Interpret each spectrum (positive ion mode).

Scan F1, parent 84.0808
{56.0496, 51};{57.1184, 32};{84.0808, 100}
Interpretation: C5H10N+; most likely C5H9N as [M+H]+. No structure assigned. This scan alone may not settle the call. Confidence 0.81. Eluted at 365 s. CE 57.
Peak assignments: 56.0496: C3H6N+; 84.0808: precursor
Possible structures for C5H9N [M+H]+ (probability): Pentanenitrile, CCCCC#N: 28%; 2-Methylbutyronitrile, CCC(C)C#N: 3%; none of these: 69%

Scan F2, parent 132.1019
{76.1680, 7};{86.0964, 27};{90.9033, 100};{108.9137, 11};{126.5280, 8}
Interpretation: C6H14NO2+; most likely C6H13NO2 as [M+H]+. No structure assigned. Some main peaks are unassigned, so the spectrum may be mixed. Eluted at 369 s. CE 57.

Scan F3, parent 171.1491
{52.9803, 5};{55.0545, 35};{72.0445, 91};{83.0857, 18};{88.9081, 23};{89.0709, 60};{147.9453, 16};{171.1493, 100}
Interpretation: [M+H]+ of C9H18N2O, probably 3-Cyclohexyl-1,1-dimethylurea, CN(C)C(=O)NC1CCCCC1. Confidence 0.71. Eluted at 370 s. CE 57.
Peak assignments: 55.0545: C4H7+; 72.0445: C3H6NO+; 83.0857: C6H11+; 89.0709: C3H9N2O+; 171.1493: precursor
Possible structures for C9H18N2O [M+H]+ (probability): 3-Cyclohexyl-1,1-dimethylurea, CN(C)C(=O)NC1CCCCC1: 71%; none of these: 29%

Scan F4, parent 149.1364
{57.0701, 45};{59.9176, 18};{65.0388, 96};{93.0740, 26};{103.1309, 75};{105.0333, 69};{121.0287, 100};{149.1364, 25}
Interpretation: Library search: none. No confident formula. Losses from the precursor: CH2O2 to 103.1309, C4H8 to 93.0740. Eluted at 370 s. CE 57.

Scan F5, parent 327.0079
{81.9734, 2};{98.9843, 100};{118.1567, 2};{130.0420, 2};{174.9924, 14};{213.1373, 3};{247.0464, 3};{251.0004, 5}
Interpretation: Tentative composition C9H19Cl3O4P+. Eluted at 371 s. CE 57.

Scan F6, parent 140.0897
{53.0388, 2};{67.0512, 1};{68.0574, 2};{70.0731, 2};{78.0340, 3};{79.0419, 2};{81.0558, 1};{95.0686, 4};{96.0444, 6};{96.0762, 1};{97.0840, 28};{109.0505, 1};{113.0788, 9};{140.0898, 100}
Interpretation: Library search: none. No confident formula. Losses from the precursor: HCN to 113.0788, HNCO to 97.0840, CH3NO to 95.0686. Eluted at 371 s. CE 57.

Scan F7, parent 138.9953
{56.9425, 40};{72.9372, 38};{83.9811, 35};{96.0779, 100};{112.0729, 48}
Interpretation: Reads as inorganic or metal-containing ion. This scan alone may not settle the call. Confidence 0.78. Eluted at 373 s. CE 57.

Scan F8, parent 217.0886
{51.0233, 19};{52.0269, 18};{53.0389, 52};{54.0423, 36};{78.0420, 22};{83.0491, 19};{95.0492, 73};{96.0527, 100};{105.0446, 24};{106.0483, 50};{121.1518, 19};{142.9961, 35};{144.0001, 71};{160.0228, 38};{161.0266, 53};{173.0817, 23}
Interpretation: Likely magnesium adduct ion: MgC4H16N3O4Na+. Confidence 0.55. Eluted at 373 s. CE 57.

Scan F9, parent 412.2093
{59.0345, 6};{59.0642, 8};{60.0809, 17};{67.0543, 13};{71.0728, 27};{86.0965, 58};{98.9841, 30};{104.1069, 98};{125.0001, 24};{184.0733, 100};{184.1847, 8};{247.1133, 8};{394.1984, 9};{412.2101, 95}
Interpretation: Tentatively the lipid LPC 9:1;O (C17H34NO8P, [M+H]+). Confidence 0.75. Eluted at 375 s. CE 57.
Peak assignments: 60.0809: C3H10N+; 67.0543: C5H7+; 86.0965: C5H12N+; 98.9841: H4O4P+; 104.1069: C5H14NO+; 125.0001: C2H6O4P+; 184.0733: C5H15NO4P+; 394.1984: C17H33NO7P+; 412.2101: precursor

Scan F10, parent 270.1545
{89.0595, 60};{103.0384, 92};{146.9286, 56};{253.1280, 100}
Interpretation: Tentative composition C10H24NO7+. Confidence 0.88. Eluted at 379 s. CE 57.
Peak assignments: 89.0595: C4H9O2+; 103.0384: C4H7O3+; 253.1280: C10H21O7+

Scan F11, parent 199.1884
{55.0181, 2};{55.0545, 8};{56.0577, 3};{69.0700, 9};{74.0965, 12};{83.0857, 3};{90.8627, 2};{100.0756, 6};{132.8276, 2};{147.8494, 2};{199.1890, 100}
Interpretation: Tentatively Azacyclotridecan-2-one, O=C1CCCCCCCCCCCN1 (C12H23NO, [M+H]+). What was isolated is the M+1 isotope of that ion. Confidence 0.55. Eluted at 380 s. CE 57.

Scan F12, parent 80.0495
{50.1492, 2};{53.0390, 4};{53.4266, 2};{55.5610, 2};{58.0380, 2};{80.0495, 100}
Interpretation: The ion is C5H6N+. Possibly formed in the source. Eluted at 380 s. CE 57.

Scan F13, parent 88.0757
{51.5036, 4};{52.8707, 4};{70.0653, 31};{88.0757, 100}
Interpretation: C4H10NO+; most likely C4H9NO as [M+H]+. No structure assigned. This scan alone may not settle the call. Confidence 0.90. Eluted at 382 s. CE 57.
Peak assignments: 70.0653: C4H8N+; 88.0757: precursor
Possible structures for C4H9NO [M+H]+ (probability): Isobutyramide, CC(C)C(N)=O: 14%; 2-(1-Aziridinyl)ethanol, OCCN1CC1: 4%; pyrrolidin-3-ol, OC1CCNC1: 3%; none of these: 79%

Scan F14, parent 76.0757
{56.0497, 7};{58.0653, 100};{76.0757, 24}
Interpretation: [M+H]+ of C3H9NO, probably N-Methylethanolamine, CNCCO. Likely class: Organonitrogen compounds. Confidence 0.74. Eluted at 382 s. CE 57.
Peak assignments: 58.0653: C3H8N+; 76.0757: precursor
Possible structures for C3H9NO [M+H]+ (probability): N-Methylethanolamine, CNCCO: 74%; Trimethylamine N-oxide, C[N+](C)(C)[O-]: 4%; none of these: 22%

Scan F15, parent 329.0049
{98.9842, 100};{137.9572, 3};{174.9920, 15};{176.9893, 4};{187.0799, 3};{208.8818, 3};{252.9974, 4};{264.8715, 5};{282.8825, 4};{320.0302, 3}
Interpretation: Tentative composition C9H19Cl3O4P+. What was isolated is the M+2 isotope of that ion. Confidence 0.78. Eluted at 382 s. CE 57.

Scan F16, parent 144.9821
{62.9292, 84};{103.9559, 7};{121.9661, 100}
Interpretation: Reads as inorganic or metal-containing ion. Confidence 0.80. Eluted at 383 s. CE 57.

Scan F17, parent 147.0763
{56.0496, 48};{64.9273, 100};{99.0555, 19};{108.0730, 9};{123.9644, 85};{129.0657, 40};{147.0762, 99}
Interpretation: C5H11N2O3+; most likely C5H10N2O3 as [M+H]+. No structure assigned. The spectrum may be mixed. Eluted at 387 s. CE 57.

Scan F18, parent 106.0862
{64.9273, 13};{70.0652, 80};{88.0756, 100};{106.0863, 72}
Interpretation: [M+H]+ of C4H11NO2, probably Diethanolamine, OCCNCCO. Likely class: Organonitrogen compounds. Confidence 0.87. Eluted at 387 s. CE 57.
Peak assignments: 70.0652: C4H8N+; 88.0756: C4H10NO+; 106.0863: precursor
Possible structures for C4H11NO2 [M+H]+ (probability): Diethanolamine, OCCNCCO: 87%; none of these: 13%

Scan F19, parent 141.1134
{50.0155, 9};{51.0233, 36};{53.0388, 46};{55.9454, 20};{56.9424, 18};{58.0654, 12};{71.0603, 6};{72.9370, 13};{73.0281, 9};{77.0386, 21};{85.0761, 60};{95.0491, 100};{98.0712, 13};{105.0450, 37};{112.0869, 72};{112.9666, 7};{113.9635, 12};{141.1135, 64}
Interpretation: Tentatively Methenamine, C1N2CN3CN1CN(C2)C3 (C6H12N4, [M+H]+). Likely class: Diazinanes. Confidence 0.60. The spectrum may be mixed. Eluted at 387 s. CE 57.
Peak assignments: 51.0233: C4H3+; 53.0388: C4H5+; 58.0654: C3H8N+; 71.0603: C3H7N2+; 85.0761: C4H9N2+; 98.0712: C4H8N3+; 112.0869: C5H10N3+; 141.1135: precursor
Possible structures for C6H12N4 [M+H]+ (probability): Methenamine, C1N2CN3CN1CN(C2)C3: 60%; 1,3,5,7-tetrazatricyclo[5.1.1.13,5]decane, C1N2CN1CN1CN(C1)C2: 16%; 1,2,3,4,5,6,7,8-octahydropyrazino[2,3-b]pyrazine, C1CNC2=C(N1)NCCN2: 4%; none of these: 20%

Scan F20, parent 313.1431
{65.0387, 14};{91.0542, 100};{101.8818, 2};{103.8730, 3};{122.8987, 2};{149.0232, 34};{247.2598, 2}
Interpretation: [M+H]+ of C19H20O4; probably Benzyl butyl phthalate, CCCCOC(=O)c1ccccc1C(=O)OCc1ccccc1 or a near isomer. Likely class: Benzene and substituted derivatives. Confidence 0.84. Eluted at 388 s. CE 57.
Peak assignments: 65.0387: C5H5+; 91.0542: C7H7+; 149.0232: C8H5O3+
Possible structures for C19H20O4 [M+H]+ (probability): Benzyl butyl phthalate, CCCCOC(=O)c1ccccc1C(=O)OCc1ccccc1: 84%; none of these: 16%

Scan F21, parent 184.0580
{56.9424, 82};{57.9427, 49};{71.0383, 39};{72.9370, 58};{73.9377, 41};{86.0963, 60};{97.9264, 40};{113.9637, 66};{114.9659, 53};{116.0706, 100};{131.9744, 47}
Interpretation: The ion is C6H11NNaO4+. This ion alone may not settle the call. Some main peaks are unassigned, so the spectrum may be mixed. Eluted at 395 s. CE 57.

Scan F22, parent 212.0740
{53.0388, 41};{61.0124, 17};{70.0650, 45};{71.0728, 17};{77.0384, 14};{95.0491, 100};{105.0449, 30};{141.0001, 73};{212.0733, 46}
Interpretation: [M+H]+ of C10H13NO2S, probably 1-(benzenesulfonyl)pyrrolidine, O=S(=O)(c1ccccc1)N1CCCC1. Likely class: Benzene and substituted derivatives. Confidence 0.76. Eluted at 400 s. CE 57.
Peak assignments: 53.0388: C4H5+; 70.0650: C4H8N+ pyrrolinium (proline/pyrrolidine immonium); 77.0384: C6H5+ phenyl; 95.0491: C6H7O+; 141.0001: C6H5O2S+; 212.0733: precursor
Possible structures for C10H13NO2S [M+H]+ (probability): 1-(benzenesulfonyl)pyrrolidine, O=S(=O)(c1ccccc1)N1CCCC1: 76%; none of these: 24%

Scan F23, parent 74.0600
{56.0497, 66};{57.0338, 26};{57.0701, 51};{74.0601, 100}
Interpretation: Tentatively Aminoacetone, CC(=O)CN (C3H7NO, [M+H]+). Confidence 0.50. The spectrum may be mixed. Eluted at 400 s. CE 57.
Peak assignments: 56.0497: C3H6N+; 57.0338: C3H5O+; 74.0601: precursor
Possible structures for C3H7NO [M+H]+ (probability): Aminoacetone, CC(=O)CN: 50%; none of these: 50%

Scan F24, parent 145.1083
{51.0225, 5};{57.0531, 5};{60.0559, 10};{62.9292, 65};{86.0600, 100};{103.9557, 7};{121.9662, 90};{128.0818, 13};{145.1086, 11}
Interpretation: Tentatively 4-guanidinobutanamide, NC(=O)CCCN=C(N)N (C5H12N4O, [M+H]+). Some main peaks are unassigned, so the spectrum may be mixed. The spectrum may be mixed. Eluted at 406 s. CE 57.

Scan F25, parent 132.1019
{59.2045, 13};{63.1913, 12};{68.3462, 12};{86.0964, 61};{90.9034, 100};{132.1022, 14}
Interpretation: The ion is C6H14NO2+. This scan alone may not settle the call. Some main peaks are unassigned, so the spectrum may be mixed. Eluted at 406 s. CE 57.

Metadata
Acquired on: Thermo Q Exactive HF hybrid Orbitrap
Run type: blank
Dataset: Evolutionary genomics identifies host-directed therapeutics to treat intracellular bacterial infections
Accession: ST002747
